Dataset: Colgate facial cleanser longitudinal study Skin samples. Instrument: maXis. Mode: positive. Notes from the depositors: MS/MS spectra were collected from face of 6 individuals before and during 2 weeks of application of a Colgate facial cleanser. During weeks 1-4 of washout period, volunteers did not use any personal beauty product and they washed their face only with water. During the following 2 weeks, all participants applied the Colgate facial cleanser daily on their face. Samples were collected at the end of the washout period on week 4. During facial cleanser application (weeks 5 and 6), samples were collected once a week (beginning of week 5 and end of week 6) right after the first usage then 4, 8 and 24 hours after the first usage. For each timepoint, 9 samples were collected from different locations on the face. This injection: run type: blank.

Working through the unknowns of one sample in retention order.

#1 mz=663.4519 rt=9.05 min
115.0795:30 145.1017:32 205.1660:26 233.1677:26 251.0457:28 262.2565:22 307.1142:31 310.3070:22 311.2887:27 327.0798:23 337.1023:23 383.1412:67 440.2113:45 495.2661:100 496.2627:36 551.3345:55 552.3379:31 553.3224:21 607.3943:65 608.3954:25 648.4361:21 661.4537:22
Tentatively Tris(2,4-di-tert-butylphenyl)phosphate, CC(C)(C)c1ccc(OP(=O)(Oc2ccc(C(C)(C)C)cc2C(C)(C)C)Oc2ccc(C(C)(C)C)cc2C(C)(C)C)c(C(C)(C)C)c1 or a related isomer (C42H63O4P, [M+H]+).

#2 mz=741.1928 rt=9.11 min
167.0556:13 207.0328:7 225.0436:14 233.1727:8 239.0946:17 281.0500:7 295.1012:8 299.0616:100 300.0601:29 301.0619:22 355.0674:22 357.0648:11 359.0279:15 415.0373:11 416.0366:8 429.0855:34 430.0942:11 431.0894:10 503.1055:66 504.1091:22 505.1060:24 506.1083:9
Likely siloxane background ion.

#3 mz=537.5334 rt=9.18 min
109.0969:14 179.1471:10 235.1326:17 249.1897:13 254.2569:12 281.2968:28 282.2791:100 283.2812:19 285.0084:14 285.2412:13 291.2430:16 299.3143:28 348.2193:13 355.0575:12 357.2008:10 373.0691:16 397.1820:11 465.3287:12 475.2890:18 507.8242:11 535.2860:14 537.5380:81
Tentative composition C34H69N2O2+.

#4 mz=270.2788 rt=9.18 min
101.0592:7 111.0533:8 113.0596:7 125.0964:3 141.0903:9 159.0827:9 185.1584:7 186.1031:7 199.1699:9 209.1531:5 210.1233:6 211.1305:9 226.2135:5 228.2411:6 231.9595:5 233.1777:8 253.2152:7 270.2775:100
Tentative composition C17H36NO+. A better scan would help confirm this.

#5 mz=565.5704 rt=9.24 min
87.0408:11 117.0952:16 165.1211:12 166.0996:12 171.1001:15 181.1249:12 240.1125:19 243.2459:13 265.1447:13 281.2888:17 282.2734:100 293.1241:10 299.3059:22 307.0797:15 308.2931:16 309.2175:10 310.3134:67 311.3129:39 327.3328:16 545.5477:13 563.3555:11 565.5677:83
Ion formula C36H73N2O2+; adduct and structure open. A better scan would help confirm this. Some main peaks are unassigned, so the spectrum may be mixed.

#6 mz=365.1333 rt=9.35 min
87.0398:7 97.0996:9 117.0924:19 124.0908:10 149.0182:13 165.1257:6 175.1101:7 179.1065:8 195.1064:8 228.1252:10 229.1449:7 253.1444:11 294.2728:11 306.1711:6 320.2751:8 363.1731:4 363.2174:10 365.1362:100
Tentative composition C20H22NaO5+. This ion alone may not settle the call.

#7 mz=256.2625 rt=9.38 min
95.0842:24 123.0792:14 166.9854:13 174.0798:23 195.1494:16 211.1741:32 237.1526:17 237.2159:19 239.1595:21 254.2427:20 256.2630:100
Ion formula C16H34NO+; adduct and structure open. A better scan would help confirm this.

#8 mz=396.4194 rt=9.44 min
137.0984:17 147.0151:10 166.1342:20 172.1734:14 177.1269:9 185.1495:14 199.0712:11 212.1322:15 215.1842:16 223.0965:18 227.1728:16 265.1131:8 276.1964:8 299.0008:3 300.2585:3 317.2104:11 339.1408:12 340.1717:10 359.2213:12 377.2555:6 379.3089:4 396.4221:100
Tentative composition C26H54NO+. A better scan would help confirm this. Some main peaks are unassigned, so the spectrum may be mixed.

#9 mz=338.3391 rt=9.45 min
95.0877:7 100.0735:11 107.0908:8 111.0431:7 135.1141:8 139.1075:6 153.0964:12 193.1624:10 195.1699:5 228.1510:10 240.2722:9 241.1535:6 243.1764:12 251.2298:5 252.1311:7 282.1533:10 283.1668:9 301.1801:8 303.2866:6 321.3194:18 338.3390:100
Ion formula C22H44NO+; adduct and structure open. A better scan would help confirm this.

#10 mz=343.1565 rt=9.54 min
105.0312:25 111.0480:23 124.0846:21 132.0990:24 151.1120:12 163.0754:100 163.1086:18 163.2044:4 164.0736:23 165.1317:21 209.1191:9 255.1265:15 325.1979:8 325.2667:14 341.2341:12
Tentative composition C20H23O5+. A better scan would help confirm this. Some main peaks are unassigned, so the spectrum may be mixed.

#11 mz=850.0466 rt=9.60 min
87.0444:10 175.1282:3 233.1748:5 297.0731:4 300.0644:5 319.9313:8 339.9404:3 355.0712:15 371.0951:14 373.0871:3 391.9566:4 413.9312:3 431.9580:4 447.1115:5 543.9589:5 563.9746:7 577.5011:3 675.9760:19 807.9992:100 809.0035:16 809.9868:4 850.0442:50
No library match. No confident formula. Losses from the precursor: C3H6 to 807.9992. Fragments with one fitting formula: 87.0444 C4H7O2+.

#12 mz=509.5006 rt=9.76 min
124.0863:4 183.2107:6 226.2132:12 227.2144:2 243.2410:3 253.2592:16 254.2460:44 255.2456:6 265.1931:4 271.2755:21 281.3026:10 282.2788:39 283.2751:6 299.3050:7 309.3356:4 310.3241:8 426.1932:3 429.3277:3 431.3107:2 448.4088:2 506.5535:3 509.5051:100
Tentatively N-[2-(tetradecanoylamino)ethyl]hexadecanamide, CCCCCCCCCCCCCCCC(=O)NCCNC(=O)CCCCCCCCCCCCC or a related isomer (C32H64N2O2, [M+H]+).
Ranked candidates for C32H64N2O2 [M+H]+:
  N-[2-(tetradecanoylamino)ethyl]hexadecanamide, CCCCCCCCCCCCCCCC(=O)NCCNC(=O)CCCCCCCCCCCCC 0.68
  something else 0.32
Annotated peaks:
  183.2107: C13H27+
  243.2410: C14H31N2O+
  254.2460: C16H32NO+
  271.2755: C16H35N2O+
  282.2788: C18H36NO+
  283.2751: C17H35N2O+
  299.3050: C18H39N2O+
  509.5051: C32H65N2O2+ (precursor)

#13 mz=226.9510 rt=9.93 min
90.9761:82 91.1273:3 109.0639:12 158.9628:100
Reads as salt cluster ion (C3HO4F3Na3+). A better scan would help confirm this.

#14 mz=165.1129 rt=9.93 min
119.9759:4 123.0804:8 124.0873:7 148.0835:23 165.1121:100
Ion C8H13N4+, likely [M+H]+ of C8H12N4; structure open.

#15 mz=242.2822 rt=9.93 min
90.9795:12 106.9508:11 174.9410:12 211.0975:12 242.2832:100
Tentative composition C16H36N+. A better scan would help confirm this.

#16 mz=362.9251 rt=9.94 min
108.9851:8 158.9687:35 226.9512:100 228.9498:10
Likely inorganic or metal-containing ion. A better scan would help confirm this.

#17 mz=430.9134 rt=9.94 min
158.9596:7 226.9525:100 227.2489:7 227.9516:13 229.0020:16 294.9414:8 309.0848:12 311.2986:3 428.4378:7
Likely inorganic or metal-containing ion.

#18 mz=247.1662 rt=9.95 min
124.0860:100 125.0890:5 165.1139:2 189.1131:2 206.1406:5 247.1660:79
Tentative composition C12H19N6+.
Annotated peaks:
  124.0860: C6H10N3+
  206.1406: C10H16N5+
  247.1660: C12H19N6+ (precursor)

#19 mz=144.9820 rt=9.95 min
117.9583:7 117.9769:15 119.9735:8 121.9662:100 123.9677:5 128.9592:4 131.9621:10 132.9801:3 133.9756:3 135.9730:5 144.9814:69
Likely inorganic or metal-containing ion.

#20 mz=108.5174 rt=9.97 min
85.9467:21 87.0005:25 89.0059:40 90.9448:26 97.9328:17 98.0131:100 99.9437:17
Likely inorganic or metal-containing ion. A better scan would help confirm this.

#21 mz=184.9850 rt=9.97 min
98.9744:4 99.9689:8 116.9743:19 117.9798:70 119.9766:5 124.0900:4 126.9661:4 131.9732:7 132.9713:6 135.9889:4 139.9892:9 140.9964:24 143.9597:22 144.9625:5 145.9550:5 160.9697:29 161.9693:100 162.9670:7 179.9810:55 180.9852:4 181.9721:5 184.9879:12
Likely inorganic or metal-containing ion.

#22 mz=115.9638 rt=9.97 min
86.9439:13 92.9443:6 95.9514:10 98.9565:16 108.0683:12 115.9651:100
Likely inorganic or metal-containing ion. A better scan would help confirm this.
